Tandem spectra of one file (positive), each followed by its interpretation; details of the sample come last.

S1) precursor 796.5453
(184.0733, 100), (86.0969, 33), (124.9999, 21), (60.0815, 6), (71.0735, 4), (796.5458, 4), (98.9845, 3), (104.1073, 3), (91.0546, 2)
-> Ion C44H79NO9P+, likely [M+H]+ of C44H78NO9P; structure open. Likely class: Glycerophospholipids. It comes off at 3.4 min.
Annotated peaks: 796.5458 C44H79NO9P+ precursor | 184.0733 C5H15NO4P+ | 124.9999 C2H6O4P+ | 86.0969 C5H12N+ | 60.0815 C3H10N+

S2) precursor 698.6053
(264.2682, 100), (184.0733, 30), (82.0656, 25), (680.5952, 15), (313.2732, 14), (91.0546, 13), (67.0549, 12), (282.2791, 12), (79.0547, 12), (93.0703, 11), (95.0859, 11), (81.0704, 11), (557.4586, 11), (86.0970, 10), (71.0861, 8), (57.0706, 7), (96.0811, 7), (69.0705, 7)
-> Fragments with one fitting formula: 96.0811 C6H10N+, 95.0859 C7H11+, 93.0703 C7H9+, 91.0546 C7H7+, 86.0970 C5H12N+, 82.0656 C5H8N+, 81.0704 C6H9+, 79.0547 C6H7+, 71.0861 C5H11+, 69.0705 C5H9+, 67.0549 C5H7+, 57.0706 C4H9+. Formula: undetermined. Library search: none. It comes off at 3.5 min.

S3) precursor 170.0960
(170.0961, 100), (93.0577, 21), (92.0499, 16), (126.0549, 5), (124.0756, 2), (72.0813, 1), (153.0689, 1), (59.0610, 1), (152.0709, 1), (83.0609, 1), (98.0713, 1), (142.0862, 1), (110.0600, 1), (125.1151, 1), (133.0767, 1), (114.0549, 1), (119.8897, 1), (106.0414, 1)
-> Ion formula C12H12N+; adduct and structure open. A better scan would help confirm this. It comes off at 3.6 min.
Annotated peaks: 170.0961 C12H12N+ precursor | 93.0577 C6H7N+• | 92.0499 C6H6N+ (C6H6 lost)

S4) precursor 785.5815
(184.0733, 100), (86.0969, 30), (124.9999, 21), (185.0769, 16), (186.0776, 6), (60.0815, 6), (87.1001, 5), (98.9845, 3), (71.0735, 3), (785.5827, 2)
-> Fragments with one fitting formula: 86.0969 C5H12N+, 60.0815 C3H10N+. Formula: undetermined. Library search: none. It comes off at 3.8 min.

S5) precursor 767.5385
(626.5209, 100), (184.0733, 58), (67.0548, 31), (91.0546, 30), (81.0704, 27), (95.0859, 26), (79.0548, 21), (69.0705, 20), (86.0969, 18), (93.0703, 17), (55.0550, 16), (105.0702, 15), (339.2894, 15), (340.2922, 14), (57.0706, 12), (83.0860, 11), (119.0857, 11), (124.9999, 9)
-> Ion formula C43H77NO8P+; adduct and structure open. The selected precursor is its M+1 isotope peak. It comes off at 3.9 min.

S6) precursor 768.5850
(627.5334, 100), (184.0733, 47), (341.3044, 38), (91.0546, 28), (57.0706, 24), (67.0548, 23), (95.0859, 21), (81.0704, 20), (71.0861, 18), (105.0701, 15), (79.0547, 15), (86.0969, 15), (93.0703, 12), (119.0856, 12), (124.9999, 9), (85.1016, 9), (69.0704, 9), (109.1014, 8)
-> Ion formula probably C44H83NO7P+. A better scan would help confirm this. It comes off at 4.0 min.
Annotated peaks: 627.5334 C41H71O4+ (C3H12NO3P lost) | 341.3044 C21H41O3+ | 184.0733 C5H15NO4P+ | 124.9999 C2H6O4P+ | 119.0856 C9H11+ | 109.1014 C8H13+ | 105.0701 C8H9+ | 95.0859 C7H11+ | 93.0703 C7H9+ | 91.0546 C7H7+ | 86.0969 C5H12N+ | 85.1016 C6H13+ | 81.0704 C6H9+ | 79.0547 C6H7+ | 71.0861 C5H11+ | 69.0704 C5H9+ | 67.0548 C5H7+ | 57.0706 C4H9+

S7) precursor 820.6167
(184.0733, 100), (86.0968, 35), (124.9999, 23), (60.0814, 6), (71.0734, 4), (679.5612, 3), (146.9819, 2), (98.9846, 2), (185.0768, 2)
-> Probably PC O-40:6, C48H86NO7P, as [M+H]+. It comes off at 4.3 min.
Annotated peaks: 184.0733 C5H15NO4P+ | 124.9999 C2H6O4P+ | 86.0968 C5H12N+ | 60.0814 C3H10N+

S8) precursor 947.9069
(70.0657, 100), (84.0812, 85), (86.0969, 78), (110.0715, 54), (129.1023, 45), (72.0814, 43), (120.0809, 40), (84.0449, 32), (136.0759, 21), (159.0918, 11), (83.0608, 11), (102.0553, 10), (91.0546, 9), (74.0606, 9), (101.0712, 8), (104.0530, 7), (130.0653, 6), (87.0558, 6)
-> Fragments with one fitting formula: 159.0918 C10H11N2+, 136.0759 C8H10NO+, 130.0653 C9H8N+, 120.0809 C8H10N+, 110.0715 C5H8N3+, 102.0553 C4H8NO2+, 101.0712 C4H9N2O+, 91.0546 C7H7+, 87.0558 C3H7N2O+, 86.0969 C5H12N+, 84.0812 C5H10N+, 84.0449 C4H6NO+, 83.0608 C4H7N2+, 74.0606 C3H8NO+, 72.0814 C4H10N+, 70.0657 C4H8N+. Possible markers: 136.0759 (tyrosine immonium), 120.0809 (phenylalanine immonium), 110.0715 (histidine immonium). Formula: undetermined. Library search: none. It comes off at 5.8 min.

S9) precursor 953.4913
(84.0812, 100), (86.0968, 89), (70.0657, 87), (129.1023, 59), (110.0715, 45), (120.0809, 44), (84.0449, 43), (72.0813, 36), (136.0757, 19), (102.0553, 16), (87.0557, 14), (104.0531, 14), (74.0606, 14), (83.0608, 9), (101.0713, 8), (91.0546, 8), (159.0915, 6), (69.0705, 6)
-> Fragments with one fitting formula: 159.0915 C10H11N2+, 120.0809 C8H10N+, 110.0715 C5H8N3+, 102.0553 C4H8NO2+, 101.0713 C4H9N2O+, 91.0546 C7H7+, 87.0557 C3H7N2O+, 86.0968 C5H12N+, 84.0812 C5H10N+, 84.0449 C4H6NO+, 83.0608 C4H7N2+, 74.0606 C3H8NO+, 72.0813 C4H10N+, 70.0657 C4H8N+, 69.0705 C5H9+. Possible markers: 120.0809 (phenylalanine immonium), 110.0715 (histidine immonium), 86.0968 (leucine or isoleucine immonium). Formula: undetermined. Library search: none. It comes off at 5.9 min.

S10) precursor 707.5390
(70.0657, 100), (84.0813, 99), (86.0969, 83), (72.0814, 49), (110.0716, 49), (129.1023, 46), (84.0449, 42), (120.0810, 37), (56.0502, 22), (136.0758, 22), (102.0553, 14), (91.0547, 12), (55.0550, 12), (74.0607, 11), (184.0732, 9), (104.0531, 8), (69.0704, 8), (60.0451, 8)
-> Fragments with one fitting formula: 120.0810 C8H10N+, 110.0716 C5H8N3+, 102.0553 C4H8NO2+, 91.0547 C7H7+, 86.0969 C5H12N+, 84.0813 C5H10N+, 84.0449 C4H6NO+, 74.0607 C3H8NO+, 72.0814 C4H10N+, 70.0657 C4H8N+, 69.0704 C5H9+, 60.0451 C2H6NO+, 56.0502 C3H6N+, 55.0550 C4H7+. Possible markers: 120.0810 (phenylalanine immonium), 110.0716 (histidine immonium), 84.0813 (lysine or pipecolate immonium). Formula: undetermined. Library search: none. It comes off at 5.9 min.

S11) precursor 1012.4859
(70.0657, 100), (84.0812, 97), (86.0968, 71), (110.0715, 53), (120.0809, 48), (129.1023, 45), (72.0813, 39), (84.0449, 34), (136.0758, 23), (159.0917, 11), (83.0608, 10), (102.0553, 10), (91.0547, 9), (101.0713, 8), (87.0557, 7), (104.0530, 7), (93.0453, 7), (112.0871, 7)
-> Fragments with one fitting formula: 159.0917 C10H11N2+, 120.0809 C8H10N+, 112.0871 C5H10N3+, 110.0715 C5H8N3+, 102.0553 C4H8NO2+, 101.0713 C4H9N2O+, 93.0453 C5H5N2+, 91.0547 C7H7+, 87.0557 C3H7N2O+, 86.0968 C5H12N+, 84.0812 C5H10N+, 84.0449 C4H6NO+, 83.0608 C4H7N2+, 72.0813 C4H10N+, 70.0657 C4H8N+. Possible markers: 120.0809 (phenylalanine immonium), 110.0715 (histidine immonium), 84.0812 (lysine or pipecolate immonium). Formula: undetermined. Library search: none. It comes off at 5.9 min.

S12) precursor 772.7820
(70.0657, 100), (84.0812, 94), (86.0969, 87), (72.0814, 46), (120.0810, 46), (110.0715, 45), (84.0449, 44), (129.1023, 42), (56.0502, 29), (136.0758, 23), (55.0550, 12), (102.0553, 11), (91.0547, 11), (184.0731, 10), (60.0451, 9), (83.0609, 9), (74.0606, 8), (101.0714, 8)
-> Fragments with one fitting formula: 120.0810 C8H10N+, 110.0715 C5H8N3+, 102.0553 C4H8NO2+, 101.0714 C4H9N2O+, 91.0547 C7H7+, 86.0969 C5H12N+, 84.0812 C5H10N+, 84.0449 C4H6NO+, 83.0609 C4H7N2+, 74.0606 C3H8NO+, 72.0814 C4H10N+, 70.0657 C4H8N+, 60.0451 C2H6NO+, 56.0502 C3H6N+, 55.0550 C4H7+. Possible markers: 120.0810 (phenylalanine immonium), 110.0715 (histidine immonium), 84.0812 (lysine or pipecolate immonium). Formula: undetermined. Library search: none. It comes off at 5.9 min.

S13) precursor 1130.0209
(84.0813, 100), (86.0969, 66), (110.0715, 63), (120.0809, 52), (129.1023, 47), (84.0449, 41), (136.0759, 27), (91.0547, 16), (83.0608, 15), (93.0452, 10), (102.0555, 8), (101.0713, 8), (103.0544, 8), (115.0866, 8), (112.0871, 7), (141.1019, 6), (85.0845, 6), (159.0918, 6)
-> Fragments with one fitting formula: 159.0918 C10H11N2+, 120.0809 C8H10N+, 115.0866 C5H11N2O+, 112.0871 C5H10N3+, 110.0715 C5H8N3+, 103.0544 C8H7+, 102.0555 C4H8NO2+, 101.0713 C4H9N2O+, 93.0452 C5H5N2+, 91.0547 C7H7+, 86.0969 C5H12N+, 84.0813 C5H10N+, 84.0449 C4H6NO+, 83.0608 C4H7N2+. Possible markers: 120.0809 (phenylalanine immonium), 110.0715 (histidine immonium), 91.0547 (benzyl or tropylium). Formula: undetermined. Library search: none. It comes off at 6.0 min.

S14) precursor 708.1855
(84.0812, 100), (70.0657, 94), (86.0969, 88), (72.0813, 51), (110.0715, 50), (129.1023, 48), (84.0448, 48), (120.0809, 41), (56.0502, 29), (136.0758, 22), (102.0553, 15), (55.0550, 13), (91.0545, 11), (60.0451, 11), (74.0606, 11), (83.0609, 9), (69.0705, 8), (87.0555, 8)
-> Fragments with one fitting formula: 120.0809 C8H10N+, 110.0715 C5H8N3+, 102.0553 C4H8NO2+, 91.0545 C7H7+, 87.0555 C3H7N2O+, 86.0969 C5H12N+, 84.0812 C5H10N+, 84.0448 C4H6NO+, 83.0609 C4H7N2+, 74.0606 C3H8NO+, 72.0813 C4H10N+, 70.0657 C4H8N+, 69.0705 C5H9+, 60.0451 C2H6NO+, 56.0502 C3H6N+, 55.0550 C4H7+. Possible markers: 120.0809 (phenylalanine immonium), 110.0715 (histidine immonium), 84.0812 (lysine or pipecolate immonium). Candidate ion formulas, none certain: C30H34N3O17+ (score 0.38, explains 95%). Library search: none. It comes off at 6.0 min.

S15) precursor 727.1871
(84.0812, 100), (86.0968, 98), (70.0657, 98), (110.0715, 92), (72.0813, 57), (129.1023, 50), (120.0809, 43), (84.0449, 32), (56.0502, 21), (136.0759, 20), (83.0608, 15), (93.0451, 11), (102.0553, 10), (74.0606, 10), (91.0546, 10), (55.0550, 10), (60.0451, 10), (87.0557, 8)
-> Fragments with one fitting formula: 120.0809 C8H10N+, 110.0715 C5H8N3+, 102.0553 C4H8NO2+, 93.0451 C5H5N2+, 91.0546 C7H7+, 87.0557 C3H7N2O+, 86.0968 C5H12N+, 84.0812 C5H10N+, 84.0449 C4H6NO+, 83.0608 C4H7N2+, 74.0606 C3H8NO+, 72.0813 C4H10N+, 70.0657 C4H8N+, 60.0451 C2H6NO+, 56.0502 C3H6N+, 55.0550 C4H7+. Possible markers: 120.0809 (phenylalanine immonium), 110.0715 (histidine immonium), 86.0968 (leucine or isoleucine immonium). Formula: undetermined. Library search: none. It comes off at 6.0 min.

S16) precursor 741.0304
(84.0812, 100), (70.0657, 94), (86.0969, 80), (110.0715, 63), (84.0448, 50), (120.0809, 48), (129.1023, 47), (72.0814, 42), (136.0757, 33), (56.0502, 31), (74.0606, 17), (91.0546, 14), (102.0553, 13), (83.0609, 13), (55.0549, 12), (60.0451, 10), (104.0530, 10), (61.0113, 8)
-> Fragments with one fitting formula: 120.0809 C8H10N+, 110.0715 C5H8N3+, 102.0553 C4H8NO2+, 91.0546 C7H7+, 86.0969 C5H12N+, 84.0812 C5H10N+, 84.0448 C4H6NO+, 83.0609 C4H7N2+, 74.0606 C3H8NO+, 72.0814 C4H10N+, 70.0657 C4H8N+, 60.0451 C2H6NO+, 56.0502 C3H6N+, 55.0549 C4H7+. Possible markers: 120.0809 (phenylalanine immonium), 110.0715 (histidine immonium), 86.0969 (leucine or isoleucine immonium). Formula: undetermined. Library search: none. It comes off at 6.0 min.

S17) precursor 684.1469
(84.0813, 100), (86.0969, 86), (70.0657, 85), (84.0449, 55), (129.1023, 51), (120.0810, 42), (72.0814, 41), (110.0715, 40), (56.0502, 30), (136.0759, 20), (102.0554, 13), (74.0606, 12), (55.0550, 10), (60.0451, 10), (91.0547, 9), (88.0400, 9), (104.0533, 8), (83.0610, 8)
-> Fragments with one fitting formula: 120.0810 C8H10N+, 110.0715 C5H8N3+, 102.0554 C4H8NO2+, 91.0547 C7H7+, 88.0400 C3H6NO2+, 86.0969 C5H12N+, 84.0813 C5H10N+, 84.0449 C4H6NO+, 83.0610 C4H7N2+, 74.0606 C3H8NO+, 72.0814 C4H10N+, 70.0657 C4H8N+, 60.0451 C2H6NO+, 56.0502 C3H6N+, 55.0550 C4H7+. Possible markers: 120.0810 (phenylalanine immonium), 110.0715 (histidine immonium), 86.0969 (leucine or isoleucine immonium). Formula: undetermined. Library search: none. It comes off at 6.0 min.

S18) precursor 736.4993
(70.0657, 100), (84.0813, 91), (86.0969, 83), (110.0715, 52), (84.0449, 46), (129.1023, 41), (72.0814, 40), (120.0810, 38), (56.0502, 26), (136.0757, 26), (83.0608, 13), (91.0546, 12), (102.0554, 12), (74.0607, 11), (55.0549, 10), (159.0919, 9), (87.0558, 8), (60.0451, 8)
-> Fragments with one fitting formula: 159.0919 C10H11N2+, 120.0810 C8H10N+, 110.0715 C5H8N3+, 102.0554 C4H8NO2+, 91.0546 C7H7+, 87.0558 C3H7N2O+, 86.0969 C5H12N+, 84.0813 C5H10N+, 84.0449 C4H6NO+, 83.0608 C4H7N2+, 74.0607 C3H8NO+, 72.0814 C4H10N+, 70.0657 C4H8N+, 60.0451 C2H6NO+, 56.0502 C3H6N+, 55.0549 C4H7+. Possible markers: 120.0810 (phenylalanine immonium), 110.0715 (histidine immonium), 86.0969 (leucine or isoleucine immonium). Formula: undetermined. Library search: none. It comes off at 6.0 min.

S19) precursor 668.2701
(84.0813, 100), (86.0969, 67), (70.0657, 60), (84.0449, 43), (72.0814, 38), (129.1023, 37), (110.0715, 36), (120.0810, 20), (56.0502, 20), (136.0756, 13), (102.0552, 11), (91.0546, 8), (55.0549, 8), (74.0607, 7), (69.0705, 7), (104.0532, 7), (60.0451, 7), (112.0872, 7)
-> Fragments with one fitting formula: 120.0810 C8H10N+, 112.0872 C5H10N3+, 110.0715 C5H8N3+, 102.0552 C4H8NO2+, 91.0546 C7H7+, 86.0969 C5H12N+, 84.0813 C5H10N+, 84.0449 C4H6NO+, 74.0607 C3H8NO+, 72.0814 C4H10N+, 70.0657 C4H8N+, 69.0705 C5H9+, 60.0451 C2H6NO+, 56.0502 C3H6N+, 55.0549 C4H7+. Possible markers: 120.0810 (phenylalanine immonium), 110.0715 (histidine immonium), 86.0969 (leucine or isoleucine immonium). Formula: undetermined. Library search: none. It comes off at 6.1 min.

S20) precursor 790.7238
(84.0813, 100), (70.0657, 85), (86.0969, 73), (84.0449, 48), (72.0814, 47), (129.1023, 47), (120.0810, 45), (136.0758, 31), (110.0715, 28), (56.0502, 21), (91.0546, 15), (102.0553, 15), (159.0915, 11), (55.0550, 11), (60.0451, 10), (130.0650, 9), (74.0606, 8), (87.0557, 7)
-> Fragments with one fitting formula: 159.0915 C10H11N2+, 130.0650 C9H8N+, 120.0810 C8H10N+, 110.0715 C5H8N3+, 102.0553 C4H8NO2+, 91.0546 C7H7+, 87.0557 C3H7N2O+, 86.0969 C5H12N+, 84.0813 C5H10N+, 84.0449 C4H6NO+, 74.0606 C3H8NO+, 72.0814 C4H10N+, 70.0657 C4H8N+, 60.0451 C2H6NO+, 56.0502 C3H6N+, 55.0550 C4H7+. Possible markers: 120.0810 (phenylalanine immonium), 110.0715 (histidine immonium), 91.0546 (benzyl or tropylium). Formula: undetermined. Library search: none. It comes off at 6.1 min.

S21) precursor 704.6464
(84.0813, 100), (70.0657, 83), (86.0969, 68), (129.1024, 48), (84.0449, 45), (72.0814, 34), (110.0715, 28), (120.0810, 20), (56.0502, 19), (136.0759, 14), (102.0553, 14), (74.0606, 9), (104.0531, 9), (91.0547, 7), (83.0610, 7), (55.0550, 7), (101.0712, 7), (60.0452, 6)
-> Fragments with one fitting formula: 136.0759 C8H10NO+, 120.0810 C8H10N+, 110.0715 C5H8N3+, 102.0553 C4H8NO2+, 101.0712 C4H9N2O+, 91.0547 C7H7+, 86.0969 C5H12N+, 84.0813 C5H10N+, 84.0449 C4H6NO+, 83.0610 C4H7N2+, 74.0606 C3H8NO+, 72.0814 C4H10N+, 70.0657 C4H8N+, 60.0452 C2H6NO+, 56.0502 C3H6N+, 55.0550 C4H7+. Possible markers: 120.0810 (phenylalanine immonium), 110.0715 (histidine immonium), 84.0813 (lysine or pipecolate immonium). Formula: undetermined. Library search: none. It comes off at 6.1 min.

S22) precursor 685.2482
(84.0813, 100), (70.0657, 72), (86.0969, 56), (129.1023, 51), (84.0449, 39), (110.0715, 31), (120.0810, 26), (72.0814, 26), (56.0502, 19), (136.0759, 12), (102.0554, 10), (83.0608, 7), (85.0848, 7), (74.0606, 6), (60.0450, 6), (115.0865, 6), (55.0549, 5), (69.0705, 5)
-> Fragments with one fitting formula: 136.0759 C8H10NO+, 120.0810 C8H10N+, 115.0865 C5H11N2O+, 110.0715 C5H8N3+, 102.0554 C4H8NO2+, 86.0969 C5H12N+, 84.0813 C5H10N+, 84.0449 C4H6NO+, 83.0608 C4H7N2+, 74.0606 C3H8NO+, 72.0814 C4H10N+, 70.0657 C4H8N+, 69.0705 C5H9+, 60.0450 C2H6NO+, 56.0502 C3H6N+, 55.0549 C4H7+. Possible markers: 120.0810 (phenylalanine immonium), 110.0715 (histidine immonium), 86.0969 (leucine or isoleucine immonium). Formula: undetermined. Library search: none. It comes off at 6.1 min.

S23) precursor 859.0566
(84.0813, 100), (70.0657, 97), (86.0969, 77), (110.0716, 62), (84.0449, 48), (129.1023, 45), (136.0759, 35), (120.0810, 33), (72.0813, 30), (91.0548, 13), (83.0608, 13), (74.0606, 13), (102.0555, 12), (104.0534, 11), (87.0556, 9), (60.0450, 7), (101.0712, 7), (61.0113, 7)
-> Fragments with one fitting formula: 120.0810 C8H10N+, 110.0716 C5H8N3+, 102.0555 C4H8NO2+, 101.0712 C4H9N2O+, 91.0548 C7H7+, 87.0556 C3H7N2O+, 86.0969 C5H12N+, 84.0813 C5H10N+, 84.0449 C4H6NO+, 83.0608 C4H7N2+, 74.0606 C3H8NO+, 72.0813 C4H10N+, 70.0657 C4H8N+, 60.0450 C2H6NO+. Possible markers: 120.0810 (phenylalanine immonium), 110.0716 (histidine immonium), 86.0969 (leucine or isoleucine immonium). Formula: undetermined. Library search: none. It comes off at 6.1 min.

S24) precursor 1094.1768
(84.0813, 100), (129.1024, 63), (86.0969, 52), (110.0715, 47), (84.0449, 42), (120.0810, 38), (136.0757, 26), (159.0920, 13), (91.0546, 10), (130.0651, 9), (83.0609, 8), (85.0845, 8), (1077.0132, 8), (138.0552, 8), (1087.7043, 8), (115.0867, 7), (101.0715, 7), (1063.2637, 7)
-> Fragments with one fitting formula: 159.0920 C10H11N2+, 138.0552 C7H8NO2+, 130.0651 C9H8N+, 120.0810 C8H10N+, 115.0867 C5H11N2O+, 110.0715 C5H8N3+, 101.0715 C4H9N2O+, 91.0546 C7H7+, 86.0969 C5H12N+, 84.0813 C5H10N+, 84.0449 C4H6NO+, 83.0609 C4H7N2+. Possible markers: 120.0810 (phenylalanine immonium), 110.0715 (histidine immonium), 86.0969 (leucine or isoleucine immonium). Formula: undetermined. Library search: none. It comes off at 6.1 min.

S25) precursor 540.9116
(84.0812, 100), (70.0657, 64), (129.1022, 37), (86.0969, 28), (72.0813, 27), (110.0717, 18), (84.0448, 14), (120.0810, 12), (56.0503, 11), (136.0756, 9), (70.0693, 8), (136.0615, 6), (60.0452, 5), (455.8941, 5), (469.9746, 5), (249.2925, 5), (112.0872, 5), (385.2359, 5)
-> Fragments with one fitting formula: 120.0810 C8H10N+, 110.0717 C5H8N3+, 86.0969 C5H12N+, 84.0812 C5H10N+, 84.0448 C4H6NO+, 72.0813 C4H10N+, 70.0657 C4H8N+, 60.0452 C2H6NO+, 56.0503 C3H6N+. Possible markers: 110.0717 (histidine immonium), 86.0969 (leucine or isoleucine immonium), 84.0812 (lysine or pipecolate immonium). Formula: undetermined. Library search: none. It comes off at 6.2 min.

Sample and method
Organism: Golden Syrian hamster
Mass spectrometer: Q Exactive Plus
Run details: material: liver; method: C8 column, positive mode, Q Exactive Plus; health: infected with Leishmania donovani; treatment: antibiotics
Data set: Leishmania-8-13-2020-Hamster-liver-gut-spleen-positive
